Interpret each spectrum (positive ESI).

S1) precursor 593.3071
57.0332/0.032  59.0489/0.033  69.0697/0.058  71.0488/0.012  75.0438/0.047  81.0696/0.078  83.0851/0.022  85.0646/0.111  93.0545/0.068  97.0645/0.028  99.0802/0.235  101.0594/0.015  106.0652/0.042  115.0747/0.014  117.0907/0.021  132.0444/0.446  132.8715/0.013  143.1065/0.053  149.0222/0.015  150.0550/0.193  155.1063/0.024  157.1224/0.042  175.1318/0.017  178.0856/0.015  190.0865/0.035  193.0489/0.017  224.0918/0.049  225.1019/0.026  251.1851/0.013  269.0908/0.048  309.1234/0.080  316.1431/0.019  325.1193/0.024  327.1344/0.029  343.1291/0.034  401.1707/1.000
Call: Ion C30H45N2O10+, likely [M+H]+ of C30H44N2O10; structure open. Eluted at 13.4 min.
Peak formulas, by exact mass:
- 69.0697 C5H9+
- 75.0438 C3H7O2+
- 81.0696 C6H9+
- 85.0646 C5H9O+
- 93.0545 C3H9O3+
- 99.0802 C6H11O+
- 106.0652 C7H8N+
- 132.0444 C8H6NO+
- 143.1065 C8H15O2+
- 150.0550 C8H8NO2+
- 157.1224 C9H17O2+
- 224.0918 C11H14NO4+
- 309.1234 C18H17N2O3+
- 401.1707 C21H25N2O6+

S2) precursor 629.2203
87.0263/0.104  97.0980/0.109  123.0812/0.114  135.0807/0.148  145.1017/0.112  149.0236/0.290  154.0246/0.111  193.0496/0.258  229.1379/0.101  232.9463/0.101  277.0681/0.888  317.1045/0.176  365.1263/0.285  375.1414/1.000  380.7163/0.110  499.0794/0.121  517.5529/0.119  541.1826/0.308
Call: Ion C30H38NaO13+, likely [M+Na]+ of C30H38O13; structure open. Eluted at 13.4 min.
Peak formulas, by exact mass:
- 123.0812 C8H11O+
- 135.0807 C9H11O+
- 145.1017 C11H13+
- 149.0236 C8H5O3+
- 193.0496 C10H9O4+
- 277.0681 C12H14NaO6+
- 375.1414 C18H24NaO7+

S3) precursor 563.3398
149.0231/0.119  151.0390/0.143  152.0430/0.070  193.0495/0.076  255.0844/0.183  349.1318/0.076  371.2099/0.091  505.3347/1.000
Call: Ion C26H52NaO11+, likely [M+Na]+ of C26H52O11; structure open. A better scan would help confirm this. Eluted at 13.5 min.
Ranked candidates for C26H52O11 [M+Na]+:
- CC(O)COC(C)COC(C)COC(C)COC(C)COC(C)COC(C)COC(C)COCC(=O)O (in silico) (0.07)
- CC(CO)OCC(C)OCC(C)OCC(C)OCC(C)OCC(C)OCC(C)OCC(C)OCC(=O)O (in silico) (0.05)
- other (0.88)
Peak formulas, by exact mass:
- 149.0231 C8H5O3+
- 151.0390 C8H7O3+
- 193.0495 C10H9O4+
- 505.3347 C24H50NaO9+ (loss of C2H2O2)

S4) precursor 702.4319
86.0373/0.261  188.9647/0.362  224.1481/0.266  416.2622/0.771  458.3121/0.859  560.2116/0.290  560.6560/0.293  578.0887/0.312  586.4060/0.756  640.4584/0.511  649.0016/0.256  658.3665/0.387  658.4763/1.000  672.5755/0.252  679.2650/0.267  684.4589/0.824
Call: Ion formula probably C38H60N3O9+. A better scan would help confirm this. Eluted at 13.7 min.

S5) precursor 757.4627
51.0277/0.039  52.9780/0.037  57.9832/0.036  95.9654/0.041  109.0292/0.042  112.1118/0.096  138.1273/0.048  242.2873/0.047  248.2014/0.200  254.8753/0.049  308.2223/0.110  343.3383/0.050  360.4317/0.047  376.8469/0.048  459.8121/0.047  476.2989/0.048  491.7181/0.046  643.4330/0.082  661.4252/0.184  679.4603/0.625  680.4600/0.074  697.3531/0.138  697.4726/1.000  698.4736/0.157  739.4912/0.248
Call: Ion formula probably C42H65N2O10+. A better scan would help confirm this. Eluted at 13.7 min.

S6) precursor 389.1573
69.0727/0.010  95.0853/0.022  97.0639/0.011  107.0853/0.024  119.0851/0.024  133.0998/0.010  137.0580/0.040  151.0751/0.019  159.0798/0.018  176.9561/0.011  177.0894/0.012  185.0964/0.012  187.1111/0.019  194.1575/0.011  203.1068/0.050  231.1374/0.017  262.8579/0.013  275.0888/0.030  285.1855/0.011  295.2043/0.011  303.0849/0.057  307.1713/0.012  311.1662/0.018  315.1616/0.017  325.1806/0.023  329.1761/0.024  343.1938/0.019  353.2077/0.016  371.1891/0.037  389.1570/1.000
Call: Ion formula probably C19H26NaO7+. Eluted at 13.8 min.

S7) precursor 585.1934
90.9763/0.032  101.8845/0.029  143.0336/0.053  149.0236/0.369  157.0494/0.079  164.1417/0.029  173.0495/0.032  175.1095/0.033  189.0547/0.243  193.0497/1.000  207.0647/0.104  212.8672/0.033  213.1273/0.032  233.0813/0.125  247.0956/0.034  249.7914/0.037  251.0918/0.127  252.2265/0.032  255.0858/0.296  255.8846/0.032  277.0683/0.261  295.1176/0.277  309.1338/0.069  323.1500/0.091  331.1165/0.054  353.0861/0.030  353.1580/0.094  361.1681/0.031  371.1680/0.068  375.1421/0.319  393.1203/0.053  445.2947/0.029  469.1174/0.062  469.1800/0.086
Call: Ion formula probably C28H34NaO12+. Eluted at 13.9 min.
Peak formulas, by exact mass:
- 143.0336 C6H7O4+
- 149.0236 C8H5O3+
- 157.0494 C7H9O4+
- 189.0547 C11H9O3+
- 193.0497 C10H9O4+
- 207.0647 C11H11O4+
- 233.0813 C13H13O4+
- 251.0918 C13H15O5+
- 255.0858 C12H15O6+
- 277.0683 C12H14NaO6+
- 295.1176 C15H19O6+
- 309.1338 C16H21O6+
- 353.1580 C16H26NaO7+
- 371.1680 C16H28NaO8+
- 375.1421 C18H24NaO7+

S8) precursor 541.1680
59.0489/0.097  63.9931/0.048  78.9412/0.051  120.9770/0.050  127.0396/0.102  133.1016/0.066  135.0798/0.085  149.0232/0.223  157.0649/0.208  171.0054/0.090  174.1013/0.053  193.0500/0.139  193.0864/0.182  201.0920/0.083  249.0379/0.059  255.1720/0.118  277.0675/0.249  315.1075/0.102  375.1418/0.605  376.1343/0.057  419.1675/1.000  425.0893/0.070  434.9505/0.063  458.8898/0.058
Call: Ion C26H30NaO11+, likely [M+Na]+ of C26H30O11; structure open. Eluted at 13.9 min.
Peak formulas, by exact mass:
- 59.0489 C3H7O+
- 120.9770 C2HO6+
- 127.0396 C6H7O3+
- 133.1016 C10H13+
- 135.0798 C9H11O+
- 149.0232 C8H5O3+
- 157.0649 C11H9O+
- 193.0500 C10H9O4+
- 193.0864 C11H13O3+
- 249.0379 C10H10NaO6+
- 255.1720 C16H24NaO+
- 277.0675 C12H14NaO6+
- 315.1075 C14H19O8+
- 375.1418 C18H24NaO7+

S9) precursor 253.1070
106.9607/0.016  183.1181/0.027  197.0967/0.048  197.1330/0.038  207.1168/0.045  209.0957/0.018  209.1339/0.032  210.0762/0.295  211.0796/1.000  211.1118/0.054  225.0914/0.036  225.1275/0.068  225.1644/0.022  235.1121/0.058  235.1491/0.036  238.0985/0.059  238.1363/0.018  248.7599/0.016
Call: The ion is C13H17O5+. A better scan would help confirm this. Eluted at 13.9 min.

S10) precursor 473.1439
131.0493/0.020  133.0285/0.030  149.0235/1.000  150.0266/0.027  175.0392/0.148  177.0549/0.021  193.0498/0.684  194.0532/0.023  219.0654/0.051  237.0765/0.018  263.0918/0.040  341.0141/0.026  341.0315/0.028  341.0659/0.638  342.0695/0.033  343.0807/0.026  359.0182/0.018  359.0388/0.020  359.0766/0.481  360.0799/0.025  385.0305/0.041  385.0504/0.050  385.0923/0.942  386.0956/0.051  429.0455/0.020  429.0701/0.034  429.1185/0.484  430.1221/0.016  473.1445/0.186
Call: Tentatively O=C1OCCOCCOC(=O)c2cccc(c2)C(=O)OCCOCCOC(=O)c2cccc1c2 or a related isomer (C24H24O10, [M+H]+). Class: Carboxylic acids and derivatives. Eluted at 14.0 min.
Ranked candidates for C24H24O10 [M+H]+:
- O=C1OCCOCCOC(=O)c2ccc(cc2)C(=O)OCCOCCOC(=O)c2ccc1cc2 (0.30)
- O=C1OCCOCCOC(=O)c2cccc(c2)C(=O)OCCOCCOC(=O)c2cccc1c2 (0.10)
- O=C1OCCOCCOC(=O)c2ccccc2C(=O)OCCOCCOC(=O)c2ccccc21 (0.05)
- other (0.55)
Peak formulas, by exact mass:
- 149.0235 C8H5O3+
- 175.0392 C10H7O3+
- 193.0498 C10H9O4+
- 219.0654 C12H11O4+
- 341.0659 C18H13O7+
- 359.0766 C18H15O8+
- 385.0923 C20H17O8+ (loss of C4H8O2)
- 429.1185 C22H21O9+ (loss of C2H4O)
- 473.1445 precursor

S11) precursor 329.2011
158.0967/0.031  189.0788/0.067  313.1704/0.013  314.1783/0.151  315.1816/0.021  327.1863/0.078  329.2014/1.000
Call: Ion formula probably C23H25N2+. Eluted at 14.1 min.
Peak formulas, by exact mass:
- 158.0967 C11H12N+
- 313.1704 C22H21N2+ (loss of CH4)
- 314.1783 C22H22N2+•
- 329.2014 precursor

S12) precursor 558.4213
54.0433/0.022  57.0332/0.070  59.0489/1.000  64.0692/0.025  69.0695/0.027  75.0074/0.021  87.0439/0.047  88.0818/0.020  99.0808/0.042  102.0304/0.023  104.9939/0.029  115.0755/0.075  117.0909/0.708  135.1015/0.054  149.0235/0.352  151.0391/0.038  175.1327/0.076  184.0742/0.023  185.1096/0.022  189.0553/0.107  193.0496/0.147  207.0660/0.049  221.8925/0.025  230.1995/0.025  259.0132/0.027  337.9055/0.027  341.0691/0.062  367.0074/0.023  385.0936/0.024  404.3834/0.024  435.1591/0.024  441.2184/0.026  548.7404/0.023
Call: Likely PPG (9), CC(O)COC(C)COC(C)COC(C)COC(C)COC(C)COC(C)COC(C)COC(C)CO (C27H56O10, [M+NH4]+). Class: Organooxygen compounds. Eluted at 14.1 min.
Ranked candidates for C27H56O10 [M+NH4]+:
- PPG (9), CC(O)COC(C)COC(C)COC(C)COC(C)COC(C)COC(C)COC(C)COC(C)CO (0.85)
- other (0.15)
Peak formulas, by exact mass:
- 57.0332 C3H5O+
- 59.0489 C3H7O+
- 87.0439 C4H7O2+
- 99.0808 C6H11O+
- 115.0755 C6H11O2+
- 117.0909 C6H13O2+
- 135.1015 C6H15O3+
- 149.0235 C8H5O3+
- 175.1327 C9H19O3+
- 189.0553 C11H9O3+
- 193.0496 C10H9O4+
- 207.0660 C11H11O4+

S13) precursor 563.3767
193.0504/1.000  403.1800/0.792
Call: Likely PPG (9), CC(O)COC(C)COC(C)COC(C)COC(C)COC(C)COC(C)COC(C)COC(C)CO (C27H56O10, [M+Na]+). This ion alone may not settle the call. Eluted at 14.1 min.
Peak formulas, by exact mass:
- 193.0504 C10H9O4+

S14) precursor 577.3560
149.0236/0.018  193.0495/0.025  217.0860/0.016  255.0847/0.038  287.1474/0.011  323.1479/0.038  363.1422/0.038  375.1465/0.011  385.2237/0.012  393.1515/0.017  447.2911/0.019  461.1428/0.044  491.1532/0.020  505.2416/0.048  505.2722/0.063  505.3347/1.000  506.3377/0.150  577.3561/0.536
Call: Ion C27H54NaO11+, likely [M+Na]+ of C27H54O11; structure open. A better scan would help confirm this. Eluted at 14.3 min.
Ranked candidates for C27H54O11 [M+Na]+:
- CC(O)COC(C)COC(C)COC(C)COC(C)COC(C)COC(C)COC(C)COCCC(=O)O (0.23)
- CCCCCCCCOCCOCCOCCOCCOCCOCCOCCOCCOCCC(=O)O (0.22)
- other (0.55)
Peak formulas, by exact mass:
- 505.3347 C24H50NaO9+ (loss of C3H4O2)
- 577.3561 precursor

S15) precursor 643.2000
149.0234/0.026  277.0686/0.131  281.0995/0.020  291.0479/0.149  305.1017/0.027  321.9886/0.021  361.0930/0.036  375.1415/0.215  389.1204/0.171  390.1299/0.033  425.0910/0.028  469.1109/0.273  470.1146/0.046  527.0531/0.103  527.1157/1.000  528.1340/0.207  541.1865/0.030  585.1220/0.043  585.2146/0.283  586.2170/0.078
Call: Ion C30H36NaO14+, likely [M+Na]+ of C30H36O14; structure open. A better scan would help confirm this. Eluted at 14.4 min.
Peak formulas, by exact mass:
- 277.0686 C12H14NaO6+
- 291.0479 C12H12NaO7+
- 375.1415 C18H24NaO7+
- 389.1204 C18H22NaO8+
- 469.1109 C22H22NaO10+
- 527.1157 C24H24NaO12+
- 585.1220 C26H26NaO14+ (loss of C4H10)

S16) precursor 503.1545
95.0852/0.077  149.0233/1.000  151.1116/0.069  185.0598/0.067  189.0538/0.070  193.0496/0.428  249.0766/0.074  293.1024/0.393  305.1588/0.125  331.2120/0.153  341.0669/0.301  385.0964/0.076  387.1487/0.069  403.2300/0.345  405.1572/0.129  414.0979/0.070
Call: Ion C25H27O11+, likely [M+H]+ of C25H26O11; structure open. Eluted at 14.4 min.
Peak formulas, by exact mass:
- 95.0852 C7H11+
- 149.0233 C8H5O3+
- 151.1116 C10H15O+
- 185.0598 C12H9O2+
- 189.0538 C11H9O3+
- 193.0496 C10H9O4+
- 249.0766 C13H13O5+
- 293.1024 C15H17O6+

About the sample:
Source given for the study: environmental samples
MS platform: Q Exactive
Preparation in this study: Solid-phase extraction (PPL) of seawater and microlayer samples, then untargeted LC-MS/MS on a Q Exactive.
This injection: material: total organic matter; setting: seaspray mesocosm; extract: solid-phase extraction (PPL)
Study: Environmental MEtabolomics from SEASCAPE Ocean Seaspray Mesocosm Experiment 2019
